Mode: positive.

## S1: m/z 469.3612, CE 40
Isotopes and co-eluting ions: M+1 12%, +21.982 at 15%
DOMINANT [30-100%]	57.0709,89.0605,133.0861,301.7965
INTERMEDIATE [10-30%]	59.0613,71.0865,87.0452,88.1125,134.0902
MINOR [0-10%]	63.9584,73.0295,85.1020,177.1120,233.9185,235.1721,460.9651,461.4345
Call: By mass alone: 89.0605 C4H9O2+, 88.1125 C5H14N+, 87.0452 C4H7O2+, 85.1020 C6H13+, 71.0865 C5H11+, 59.0613 C2H7N2+. Commonly read as 89.0605 (polyethylene glycol unit), though other structures fit. RT 3.2 min.

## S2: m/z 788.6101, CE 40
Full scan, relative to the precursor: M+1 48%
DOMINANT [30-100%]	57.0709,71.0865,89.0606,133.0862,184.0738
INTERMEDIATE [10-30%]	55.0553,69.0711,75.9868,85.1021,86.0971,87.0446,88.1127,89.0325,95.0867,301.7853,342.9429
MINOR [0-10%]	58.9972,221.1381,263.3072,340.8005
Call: By mass alone: 95.0867 C7H11+, 89.0606 C4H9O2+, 88.1127 C5H14N+, 87.0446 C4H7O2+, 86.0971 C5H12N+, 85.1021 C6H13+, 71.0865 C5H11+. Commonly read as 89.0606 (polyethylene glycol unit), though other structures fit. RT 3.3 min.

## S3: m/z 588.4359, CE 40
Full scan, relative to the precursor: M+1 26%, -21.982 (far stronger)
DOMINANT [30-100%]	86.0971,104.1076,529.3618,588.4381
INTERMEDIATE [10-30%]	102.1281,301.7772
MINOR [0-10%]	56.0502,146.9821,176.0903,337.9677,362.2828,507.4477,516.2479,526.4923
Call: Likely the lipid LPC O-22:0 (C30H64NO6P, [M+Na]+). RT 3.9 min.
Annotated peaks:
- 588.4381 precursor
- 362.2828 C19H41NO3P+
- 146.9821 C2H5NaO4P+
- 104.1076 C5H14NO+
- 102.1281 C6H16N+
- 86.0971 C5H12N+
- 56.0502 C3H6N+

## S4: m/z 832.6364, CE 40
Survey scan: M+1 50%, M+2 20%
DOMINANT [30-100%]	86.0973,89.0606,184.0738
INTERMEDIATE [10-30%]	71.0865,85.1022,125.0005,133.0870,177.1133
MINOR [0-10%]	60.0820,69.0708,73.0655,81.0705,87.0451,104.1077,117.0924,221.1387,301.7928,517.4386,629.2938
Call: By mass alone: 133.0870 C6H13O3+, 104.1077 C5H14NO+, 89.0606 C4H9O2+, 87.0451 C4H7O2+, 86.0973 C5H12N+, 85.1022 C6H13+, 81.0705 C6H9+, 73.0655 C4H9O+, 71.0865 C5H11+, 69.0708 C5H9+. Commonly read as 133.0870 (polyethylene glycol unit), 89.0606 (polyethylene glycol unit), though other structures fit. RT 3.3 min.

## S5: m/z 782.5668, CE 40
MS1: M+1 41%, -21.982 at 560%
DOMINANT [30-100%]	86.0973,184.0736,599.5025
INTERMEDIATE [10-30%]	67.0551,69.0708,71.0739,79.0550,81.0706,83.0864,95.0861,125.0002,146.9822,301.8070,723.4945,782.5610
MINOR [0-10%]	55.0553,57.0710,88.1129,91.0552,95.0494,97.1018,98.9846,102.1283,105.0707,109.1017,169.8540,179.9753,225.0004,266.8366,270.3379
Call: Best ion formula, uncertain: C42H82NNaO8P+. Class: Glycerophospholipids. RT 3.8 min.
Annotated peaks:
- 599.5025 C37H68NaO4+
- 146.9822 C2H5NaO4P+
- 109.1017 C8H13+
- 105.0707 C8H9+
- 102.1283 C6H16N+
- 97.1018 C7H13+
- 95.0861 C7H11+
- 95.0494 C6H7O+
- 91.0552 C7H7+
- 88.1129 C5H14N+
- 86.0973 C5H12N+
- 83.0864 C6H11+
- 81.0706 C6H9+
- 79.0550 C6H7+
- 69.0708 C5H9+
- 67.0551 C5H7+
- 57.0710 C4H9+
- 55.0553 C4H7+

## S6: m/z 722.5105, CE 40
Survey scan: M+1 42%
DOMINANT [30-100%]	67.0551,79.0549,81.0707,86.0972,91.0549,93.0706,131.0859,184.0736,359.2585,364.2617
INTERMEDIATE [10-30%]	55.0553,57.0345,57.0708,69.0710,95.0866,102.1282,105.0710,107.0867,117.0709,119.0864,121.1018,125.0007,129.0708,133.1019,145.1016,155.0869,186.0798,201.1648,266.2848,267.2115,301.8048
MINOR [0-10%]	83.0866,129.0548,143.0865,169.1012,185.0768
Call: The ion is C41H73NO7P+. Class: Glycerophospholipids. RT 4.0 min.
Annotated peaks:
- 364.2617 C22H36O4+•
- 267.2115 C20H27+
- 201.1648 C15H21+
- 184.0736 C5H15NO4P+
- 169.1012 C13H13+
- 155.0869 C12H11+
- 145.1016 C11H13+
- 143.0865 C11H11+
- 133.1019 C10H13+
- 131.0859 C10H11+
- 129.0708 C10H9+
- 129.0548 C6H9O3+
- 125.0007 C2H6O4P+
- 121.1018 C9H13+
- 119.0864 C9H11+
- 117.0709 C9H9+
- 107.0867 C8H11+
- 105.0710 C8H9+
- 102.1282 C6H16N+
- 95.0866 C7H11+
- 93.0706 C7H9+
- 91.0549 C7H7+
- 86.0972 C5H12N+
- 83.0866 C6H11+
- 81.0707 C6H9+
- 79.0549 C6H7+
- 69.0710 C5H9+
- 67.0551 C5H7+
- 57.0708 C4H9+
- 57.0345 C3H5O+
- 55.0553 C4H7+

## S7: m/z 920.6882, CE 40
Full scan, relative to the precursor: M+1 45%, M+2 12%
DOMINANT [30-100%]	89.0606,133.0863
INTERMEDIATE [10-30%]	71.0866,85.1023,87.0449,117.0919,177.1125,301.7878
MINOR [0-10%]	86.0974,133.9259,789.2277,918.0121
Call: [M+NH4]+ of C46H94O16; probably CCCCCCCCCCCCCCCCOCCOCCOCCOCCOCCOCCOCCOCCOCCOCCOCCOCCOCCOCCOCCO or a near isomer. RT 3.2 min.
Structure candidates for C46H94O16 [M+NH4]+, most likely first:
- 0.71 CCCCCCCCCCCCCCCCOCCOCCOCCOCCOCCOCCOCCOCCOCCOCCOCCOCCOCCOCCOCCO
- 0.29 none of these
Annotated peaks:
- 177.1125 C8H17O4+
- 133.0863 C6H13O3+
- 117.0919 C6H13O2+
- 89.0606 C4H9O2+
- 87.0449 C4H7O2+
- 85.1023 C6H13+
- 71.0866 C5H11+

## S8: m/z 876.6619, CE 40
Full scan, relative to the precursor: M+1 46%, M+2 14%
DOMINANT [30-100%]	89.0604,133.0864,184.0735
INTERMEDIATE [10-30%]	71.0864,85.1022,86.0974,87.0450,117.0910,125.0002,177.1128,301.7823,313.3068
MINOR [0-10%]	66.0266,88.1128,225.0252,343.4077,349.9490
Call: By mass alone: 133.0864 C6H13O3+, 89.0604 C4H9O2+, 88.1128 C5H14N+, 87.0450 C4H7O2+, 86.0974 C5H12N+, 85.1022 C6H13+, 71.0864 C5H11+. Commonly read as 133.0864 (polyethylene glycol unit), 89.0604 (polyethylene glycol unit), though other structures fit. RT 3.2 min.

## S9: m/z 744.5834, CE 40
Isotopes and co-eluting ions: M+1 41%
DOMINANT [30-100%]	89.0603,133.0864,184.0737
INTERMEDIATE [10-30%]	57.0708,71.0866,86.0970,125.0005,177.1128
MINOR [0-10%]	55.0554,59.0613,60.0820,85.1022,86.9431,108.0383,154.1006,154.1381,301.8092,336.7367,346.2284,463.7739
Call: By mass alone: 133.0864 C6H13O3+, 89.0603 C4H9O2+, 86.0970 C5H12N+, 85.1022 C6H13+, 59.0613 C2H7N2+, 57.0708 C4H9+. Commonly read as 133.0864 (polyethylene glycol unit), 89.0603 (polyethylene glycol unit), though other structures fit. RT 3.3 min.

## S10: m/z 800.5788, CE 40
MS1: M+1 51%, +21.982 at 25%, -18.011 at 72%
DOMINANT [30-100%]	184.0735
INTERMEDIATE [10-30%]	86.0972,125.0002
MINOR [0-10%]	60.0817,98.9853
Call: Best ion formula, uncertain: C44H83NO9P+. Class: Glycerophospholipids. RT 3.7 min.
Annotated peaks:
- 184.0735 C5H15NO4P+
- 125.0002 C2H6O4P+
- 86.0972 C5H12N+
- 60.0817 C3H10N+

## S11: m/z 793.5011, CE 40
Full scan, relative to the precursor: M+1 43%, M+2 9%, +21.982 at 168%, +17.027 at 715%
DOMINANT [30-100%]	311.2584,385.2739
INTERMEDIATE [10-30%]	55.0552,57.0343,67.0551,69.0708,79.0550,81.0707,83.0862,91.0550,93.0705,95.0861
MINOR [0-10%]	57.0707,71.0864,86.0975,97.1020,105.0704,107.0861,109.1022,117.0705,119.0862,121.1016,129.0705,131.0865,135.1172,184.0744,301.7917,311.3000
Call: The ion is C44H74O10P+. RT 3.7 min.
Annotated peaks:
- 385.2739 C18H42O6P+
- 135.1172 C10H15+
- 131.0865 C10H11+
- 121.1016 C9H13+
- 119.0862 C9H11+
- 109.1022 C8H13+
- 107.0861 C8H11+
- 105.0704 C8H9+
- 97.1020 C7H13+
- 95.0861 C7H11+
- 93.0705 C7H9+
- 91.0550 C7H7+
- 83.0862 C6H11+
- 81.0707 C6H9+
- 79.0550 C6H7+
- 69.0708 C5H9+
- 67.0551 C5H7+
- 57.0707 C4H9+
- 57.0343 C3H5O+
- 55.0552 C4H7+

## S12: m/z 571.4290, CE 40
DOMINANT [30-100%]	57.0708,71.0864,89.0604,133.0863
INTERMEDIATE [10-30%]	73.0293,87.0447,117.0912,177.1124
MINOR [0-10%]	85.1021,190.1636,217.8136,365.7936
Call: By mass alone: 133.0863 C6H13O3+, 89.0604 C4H9O2+, 87.0447 C4H7O2+, 85.1021 C6H13+, 73.0293 C3H5O2+, 71.0864 C5H11+, 57.0708 C4H9+. Commonly read as 133.0863 (polyethylene glycol unit), 89.0604 (polyethylene glycol unit), though other structures fit. RT 3.5 min.

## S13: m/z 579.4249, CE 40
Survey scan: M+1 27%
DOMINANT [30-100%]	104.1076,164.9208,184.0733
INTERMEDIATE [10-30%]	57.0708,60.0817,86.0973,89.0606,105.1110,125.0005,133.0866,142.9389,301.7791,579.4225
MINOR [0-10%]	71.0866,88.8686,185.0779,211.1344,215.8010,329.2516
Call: By mass alone: 133.0866 C6H13O3+, 104.1076 C5H14NO+, 89.0606 C4H9O2+, 86.0973 C5H12N+, 57.0708 C4H9+. Commonly read as 104.1076 (choline), 89.0606 (polyethylene glycol unit), though other structures fit. RT 3.2 min.

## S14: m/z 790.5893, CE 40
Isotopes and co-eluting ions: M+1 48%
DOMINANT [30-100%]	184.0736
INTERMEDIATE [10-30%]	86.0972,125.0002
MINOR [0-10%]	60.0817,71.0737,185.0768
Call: By mass alone: 86.0972 C5H12N+, 60.0817 C3H10N+. RT 4.1 min.

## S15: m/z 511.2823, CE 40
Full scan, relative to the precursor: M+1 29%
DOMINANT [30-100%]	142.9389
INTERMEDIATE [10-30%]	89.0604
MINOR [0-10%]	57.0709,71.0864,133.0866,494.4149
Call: By mass alone: 133.0866 C6H13O3+, 89.0604 C4H9O2+. RT 3.2 min.

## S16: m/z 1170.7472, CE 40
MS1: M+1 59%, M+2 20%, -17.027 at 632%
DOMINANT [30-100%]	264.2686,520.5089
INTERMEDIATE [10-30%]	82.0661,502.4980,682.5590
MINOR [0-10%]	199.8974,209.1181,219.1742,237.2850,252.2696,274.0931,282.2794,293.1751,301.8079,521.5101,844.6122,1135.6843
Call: Best ion formula, uncertain: C57H108N3O21+. RT 4.2 min.

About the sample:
Source: Homo sapiens
MS platform: Thermo Q Exactive HF hybrid Orbitrap
Strain: A549
Treatment: mock infection (DMEM only)
Material: A549 cells
Time: 4 days
Dataset: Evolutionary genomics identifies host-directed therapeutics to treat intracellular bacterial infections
